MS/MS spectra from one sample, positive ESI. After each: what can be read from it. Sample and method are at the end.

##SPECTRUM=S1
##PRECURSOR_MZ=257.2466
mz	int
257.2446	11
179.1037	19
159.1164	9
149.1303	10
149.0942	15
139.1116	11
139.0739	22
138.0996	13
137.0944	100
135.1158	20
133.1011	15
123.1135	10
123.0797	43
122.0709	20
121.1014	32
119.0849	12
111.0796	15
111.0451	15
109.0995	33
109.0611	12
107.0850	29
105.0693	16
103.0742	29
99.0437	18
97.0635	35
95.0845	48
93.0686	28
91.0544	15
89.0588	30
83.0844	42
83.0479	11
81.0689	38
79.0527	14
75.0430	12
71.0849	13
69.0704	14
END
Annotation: Fragments: 109.0995 C8H13+, 103.0742 C5H11O2+, 97.0635 C6H9O+, 95.0845 C7H11+, 83.0844 C6H11+, 81.0689 C6H9+. The ion is C16H33O2+. Possibly formed in the source. RT = 8.8 min

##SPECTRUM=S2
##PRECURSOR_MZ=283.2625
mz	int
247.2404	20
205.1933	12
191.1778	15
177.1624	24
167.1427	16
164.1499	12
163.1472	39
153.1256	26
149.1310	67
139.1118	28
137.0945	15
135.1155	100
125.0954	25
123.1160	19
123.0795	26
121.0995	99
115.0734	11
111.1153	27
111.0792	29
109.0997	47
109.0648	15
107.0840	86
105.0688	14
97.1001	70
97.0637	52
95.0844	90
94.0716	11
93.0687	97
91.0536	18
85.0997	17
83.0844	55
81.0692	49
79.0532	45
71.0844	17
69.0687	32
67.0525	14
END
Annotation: Neutral losses: 2 H2O to 247.2404. Peaks explained: 135.1155 C10H15+, 121.0995 C9H13+, 107.0840 C8H11+, 97.1001 C7H13+, 95.0844 C7H11+, 93.0687 C7H9+. C18H35O2+; most likely C18H34O2 as [M+H]+. No structure assigned. Class: Fatty Acyls. RT = 7.6 min

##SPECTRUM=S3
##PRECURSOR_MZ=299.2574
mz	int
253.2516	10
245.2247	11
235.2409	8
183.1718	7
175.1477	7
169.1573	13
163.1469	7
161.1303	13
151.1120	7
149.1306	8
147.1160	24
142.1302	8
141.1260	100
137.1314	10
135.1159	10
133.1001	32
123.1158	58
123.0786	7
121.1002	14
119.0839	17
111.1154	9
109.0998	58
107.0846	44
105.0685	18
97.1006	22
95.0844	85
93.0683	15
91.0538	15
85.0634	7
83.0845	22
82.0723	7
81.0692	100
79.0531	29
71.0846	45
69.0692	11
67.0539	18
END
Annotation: Neutral losses: 3 H2O to 245.2247. Peaks explained: 141.1260 C9H17O+, 95.0844 C7H11+, 81.0692 C6H9+. Tentatively 10-Oxooctadecanoic acid, CCCCCCCCC(=O)CCCCCCCCC(=O)O (C18H34O3, [M+H]+). Class: Fatty Acyls. RT = 7.8 min.
Chance of each structure for C18H34O3 [M+H]+: 65% 10-Oxooctadecanoic acid, CCCCCCCCC(=O)CCCCCCCCC(=O)O; 35% none of these

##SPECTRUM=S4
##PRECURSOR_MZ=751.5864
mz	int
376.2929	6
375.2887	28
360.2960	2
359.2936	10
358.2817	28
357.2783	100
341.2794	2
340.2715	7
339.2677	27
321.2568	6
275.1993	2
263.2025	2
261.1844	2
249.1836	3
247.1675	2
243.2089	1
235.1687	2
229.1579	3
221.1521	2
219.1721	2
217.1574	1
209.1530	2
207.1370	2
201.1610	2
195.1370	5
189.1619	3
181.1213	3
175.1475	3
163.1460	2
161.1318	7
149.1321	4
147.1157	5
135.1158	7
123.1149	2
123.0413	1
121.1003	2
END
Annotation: The ion is C48H79O6+. This scan alone may not settle the call. RT = 7.5 min

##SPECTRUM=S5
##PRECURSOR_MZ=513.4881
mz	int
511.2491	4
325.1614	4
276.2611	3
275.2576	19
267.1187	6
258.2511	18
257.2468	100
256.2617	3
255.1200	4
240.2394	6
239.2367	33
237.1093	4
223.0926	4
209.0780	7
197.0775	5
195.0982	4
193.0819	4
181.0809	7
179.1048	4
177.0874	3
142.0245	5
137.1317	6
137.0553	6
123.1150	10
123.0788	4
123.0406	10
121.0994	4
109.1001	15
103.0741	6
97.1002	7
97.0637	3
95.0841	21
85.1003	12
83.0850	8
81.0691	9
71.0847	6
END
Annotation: Peaks explained: 123.1150 C9H15+, 109.1001 C8H13+, 95.0841 C7H11+, 85.1003 C6H13+. The ion is C32H65O4+. RT = 8.8 min

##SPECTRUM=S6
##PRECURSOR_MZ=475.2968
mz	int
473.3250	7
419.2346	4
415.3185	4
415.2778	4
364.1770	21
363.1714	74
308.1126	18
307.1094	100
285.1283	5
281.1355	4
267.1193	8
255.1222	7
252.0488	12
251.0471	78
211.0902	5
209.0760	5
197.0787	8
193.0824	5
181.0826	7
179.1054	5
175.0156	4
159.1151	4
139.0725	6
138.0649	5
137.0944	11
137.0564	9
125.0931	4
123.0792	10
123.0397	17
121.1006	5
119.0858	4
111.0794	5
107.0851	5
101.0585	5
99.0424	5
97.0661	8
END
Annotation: Fragments: 137.0944 C9H13O+, 107.0851 C8H11+. C28H44O4P+; most likely C28H43O4P as [M+H]+. No structure assigned. RT = 8.4 min

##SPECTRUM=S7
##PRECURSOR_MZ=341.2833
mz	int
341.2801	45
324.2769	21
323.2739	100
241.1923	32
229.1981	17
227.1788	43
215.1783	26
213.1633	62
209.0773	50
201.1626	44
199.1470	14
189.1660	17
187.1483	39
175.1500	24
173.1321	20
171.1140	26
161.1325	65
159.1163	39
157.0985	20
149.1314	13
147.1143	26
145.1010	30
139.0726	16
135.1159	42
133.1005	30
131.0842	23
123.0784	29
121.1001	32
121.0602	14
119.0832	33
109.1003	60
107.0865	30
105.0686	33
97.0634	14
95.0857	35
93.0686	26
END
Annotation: The ion is C24H37O+. This scan alone may not settle the call. RT = 7.4 min

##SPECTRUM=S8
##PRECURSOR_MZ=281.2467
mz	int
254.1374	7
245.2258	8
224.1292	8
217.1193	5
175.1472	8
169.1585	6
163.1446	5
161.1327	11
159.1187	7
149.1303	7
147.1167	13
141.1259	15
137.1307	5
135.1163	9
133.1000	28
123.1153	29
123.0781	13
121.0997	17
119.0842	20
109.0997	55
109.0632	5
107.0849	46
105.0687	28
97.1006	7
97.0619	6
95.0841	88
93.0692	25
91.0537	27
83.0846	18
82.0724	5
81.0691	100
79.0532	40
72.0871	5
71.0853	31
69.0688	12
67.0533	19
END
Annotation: Fragments: 109.0997 C8H13+, 107.0849 C8H11+, 95.0841 C7H11+, 81.0691 C6H9+, 79.0532 C6H7+, 71.0853 C5H11+. Tentatively the lipid FA 18:1;O (C18H34O3, [M+H-H2O]+). RT = 7.8 min

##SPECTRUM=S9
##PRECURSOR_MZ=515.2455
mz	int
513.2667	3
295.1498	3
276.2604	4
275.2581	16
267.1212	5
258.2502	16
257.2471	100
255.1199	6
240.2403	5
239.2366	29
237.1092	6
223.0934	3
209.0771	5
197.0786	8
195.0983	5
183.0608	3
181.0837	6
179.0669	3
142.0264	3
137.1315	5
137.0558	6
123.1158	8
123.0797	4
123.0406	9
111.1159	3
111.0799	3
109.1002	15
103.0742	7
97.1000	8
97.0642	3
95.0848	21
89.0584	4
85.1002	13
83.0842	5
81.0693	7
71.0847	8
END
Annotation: Best ion formula, uncertain: C21H35N6O9+. The call may need more than this one scan. RT = 8.8 min

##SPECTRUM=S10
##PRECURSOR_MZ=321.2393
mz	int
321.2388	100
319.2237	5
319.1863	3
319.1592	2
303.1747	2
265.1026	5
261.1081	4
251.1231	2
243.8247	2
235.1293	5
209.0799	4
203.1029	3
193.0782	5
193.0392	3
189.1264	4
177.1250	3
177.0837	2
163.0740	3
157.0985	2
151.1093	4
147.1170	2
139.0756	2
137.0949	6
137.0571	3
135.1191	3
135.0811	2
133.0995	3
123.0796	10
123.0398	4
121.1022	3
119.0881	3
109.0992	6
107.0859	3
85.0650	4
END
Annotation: The ion is C18H34NaO3+. Another ion of the same compound would help confirm this. RT = 7.8 min

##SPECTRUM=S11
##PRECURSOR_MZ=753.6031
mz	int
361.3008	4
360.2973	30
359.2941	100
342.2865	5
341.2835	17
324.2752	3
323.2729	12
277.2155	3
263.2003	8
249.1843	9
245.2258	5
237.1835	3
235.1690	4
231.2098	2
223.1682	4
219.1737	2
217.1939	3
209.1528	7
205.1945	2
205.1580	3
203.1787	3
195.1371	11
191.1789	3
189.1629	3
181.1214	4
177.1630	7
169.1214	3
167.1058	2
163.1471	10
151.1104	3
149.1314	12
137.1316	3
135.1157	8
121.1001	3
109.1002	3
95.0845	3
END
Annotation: The ion is C48H81O6+. This scan alone may not settle the call. RT = 7.4 min

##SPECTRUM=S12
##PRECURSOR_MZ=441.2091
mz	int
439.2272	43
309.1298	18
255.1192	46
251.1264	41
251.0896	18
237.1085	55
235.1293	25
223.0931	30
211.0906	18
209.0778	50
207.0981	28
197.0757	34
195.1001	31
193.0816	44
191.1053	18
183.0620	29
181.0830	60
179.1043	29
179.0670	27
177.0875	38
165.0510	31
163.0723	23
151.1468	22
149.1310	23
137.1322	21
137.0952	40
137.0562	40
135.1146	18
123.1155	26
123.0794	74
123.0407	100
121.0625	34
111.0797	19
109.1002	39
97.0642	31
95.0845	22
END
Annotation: Fragments with one fitting formula: 149.1310 C11H17+, 137.0952 C9H13O+, 123.1155 C9H15+, 109.1002 C8H13+, 97.0642 C6H9O+. RT = 8.8 min

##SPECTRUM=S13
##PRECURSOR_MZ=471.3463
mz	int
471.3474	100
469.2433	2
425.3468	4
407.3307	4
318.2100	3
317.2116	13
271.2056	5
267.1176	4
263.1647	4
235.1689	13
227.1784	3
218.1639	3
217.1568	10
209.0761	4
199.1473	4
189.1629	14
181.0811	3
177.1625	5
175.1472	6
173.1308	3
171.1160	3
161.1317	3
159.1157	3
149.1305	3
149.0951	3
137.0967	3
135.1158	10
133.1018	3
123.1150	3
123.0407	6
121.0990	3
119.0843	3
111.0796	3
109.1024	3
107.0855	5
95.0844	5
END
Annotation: Fragments with one fitting formula: 161.1317 C12H17+, 159.1157 C12H15+, 149.0951 C10H13O+, 135.1158 C10H15+, 95.0844 C7H11+. RT = 7.3 min

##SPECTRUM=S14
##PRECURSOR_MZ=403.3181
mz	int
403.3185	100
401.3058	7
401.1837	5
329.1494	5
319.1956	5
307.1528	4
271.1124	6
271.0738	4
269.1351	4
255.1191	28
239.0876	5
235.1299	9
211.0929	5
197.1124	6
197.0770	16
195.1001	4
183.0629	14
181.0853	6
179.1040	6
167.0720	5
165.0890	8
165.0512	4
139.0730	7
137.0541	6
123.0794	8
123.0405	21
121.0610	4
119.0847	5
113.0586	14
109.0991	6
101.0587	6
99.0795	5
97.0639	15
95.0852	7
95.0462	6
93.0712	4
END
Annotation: Fragments with one fitting formula: 113.0586 C6H9O2+, 101.0587 C5H9O2+, 99.0795 C6H11O+, 97.0639 C6H9O+, 95.0852 C7H11+. RT = 8.6 min

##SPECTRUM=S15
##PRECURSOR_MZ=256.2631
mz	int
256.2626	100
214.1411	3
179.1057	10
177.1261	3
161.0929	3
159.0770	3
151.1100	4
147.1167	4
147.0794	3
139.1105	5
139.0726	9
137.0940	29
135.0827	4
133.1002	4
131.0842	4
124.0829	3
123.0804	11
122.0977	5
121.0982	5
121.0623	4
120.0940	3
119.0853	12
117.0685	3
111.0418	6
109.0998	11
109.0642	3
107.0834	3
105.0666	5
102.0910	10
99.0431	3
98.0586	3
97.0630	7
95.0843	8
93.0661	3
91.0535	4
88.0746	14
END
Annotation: Best ion formula, uncertain: C16H34NO+. This scan alone may not settle the call. RT = 8.2 min

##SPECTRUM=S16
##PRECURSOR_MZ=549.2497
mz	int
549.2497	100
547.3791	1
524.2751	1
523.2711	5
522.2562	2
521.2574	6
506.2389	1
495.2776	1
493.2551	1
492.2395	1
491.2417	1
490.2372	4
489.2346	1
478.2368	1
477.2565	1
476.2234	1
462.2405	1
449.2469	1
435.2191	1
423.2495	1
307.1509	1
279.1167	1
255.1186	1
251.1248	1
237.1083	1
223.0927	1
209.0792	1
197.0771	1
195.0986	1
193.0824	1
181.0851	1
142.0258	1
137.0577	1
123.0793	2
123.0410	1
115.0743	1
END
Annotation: Fragments with one fitting formula: 115.0743 C6H11O2+. RT = 8.4 min

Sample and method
Organism listed for the study: Homo sapiens
Mass spectrometer: maXis
Method: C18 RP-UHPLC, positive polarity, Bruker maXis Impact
Extract: ethanol
Title: CIAO C18-LC-MS/MS Positive Polarity
Accession: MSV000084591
